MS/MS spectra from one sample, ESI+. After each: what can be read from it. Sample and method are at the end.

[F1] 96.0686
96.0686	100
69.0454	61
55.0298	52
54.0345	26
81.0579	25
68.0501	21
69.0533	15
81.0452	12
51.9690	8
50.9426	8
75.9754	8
Fragments with one fitting formula: 81.0452 C4H5N2+, 69.0454 C3H5N2+, 68.0501 C4H6N+. It comes off at 17.9 min.

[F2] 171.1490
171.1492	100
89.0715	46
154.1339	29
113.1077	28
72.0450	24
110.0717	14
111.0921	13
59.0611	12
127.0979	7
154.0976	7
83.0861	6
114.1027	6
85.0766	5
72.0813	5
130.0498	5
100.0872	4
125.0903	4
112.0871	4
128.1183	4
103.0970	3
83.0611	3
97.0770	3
Tentatively 3-Cyclohexyl-1,1-dimethylurea, CN(C)C(=O)NC1CCCCC1 (C9H18N2O, [M+H]+). Confidence 0.65. It comes off at 17.9 min.
Fragment ions: 171.1492: precursor; 113.1077: C6H13N2+ (loss of C3H6O); 111.0921: C6H11N2+ (loss of C3H8O); 97.0770: C5H9N2+ (loss of C4H10O); 89.0715: C3H9N2O+ (loss of C6H10); 85.0766: C4H9N2+ (loss of C5H10O); 83.0861: C6H11+ (loss of C3H8N2O); 83.0611: C4H7N2+ (loss of C5H12O); 72.0813: C4H10N+ (loss of C5H9NO); 72.0450: C3H6NO+ (loss of C6H13N); 59.0611: C2H7N2+ (loss of C7H12O)
Ranked candidates for C9H18N2O [M+H]+: 0.65 3-Cyclohexyl-1,1-dimethylurea, CN(C)C(=O)NC1CCCCC1; 0.35 other

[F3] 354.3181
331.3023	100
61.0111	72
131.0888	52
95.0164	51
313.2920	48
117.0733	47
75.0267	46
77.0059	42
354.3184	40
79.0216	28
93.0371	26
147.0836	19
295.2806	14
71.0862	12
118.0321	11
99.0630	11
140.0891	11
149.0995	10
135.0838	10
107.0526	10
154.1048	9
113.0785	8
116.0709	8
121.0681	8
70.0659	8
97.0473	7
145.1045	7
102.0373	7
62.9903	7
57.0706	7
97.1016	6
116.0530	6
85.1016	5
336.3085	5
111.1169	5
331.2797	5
Fragments with one fitting formula: 116.0709 C5H10NO2+, 97.1016 C7H13+, 85.1016 C6H13+, 71.0862 C5H11+. It comes off at 17.8 min.

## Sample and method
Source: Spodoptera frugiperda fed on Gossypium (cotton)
Acquired on: Q Exactive
Preparation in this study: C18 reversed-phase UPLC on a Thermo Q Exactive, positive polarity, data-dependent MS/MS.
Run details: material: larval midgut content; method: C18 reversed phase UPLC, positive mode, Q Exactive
Data set: Massive Cotton pos gutcontent faeces
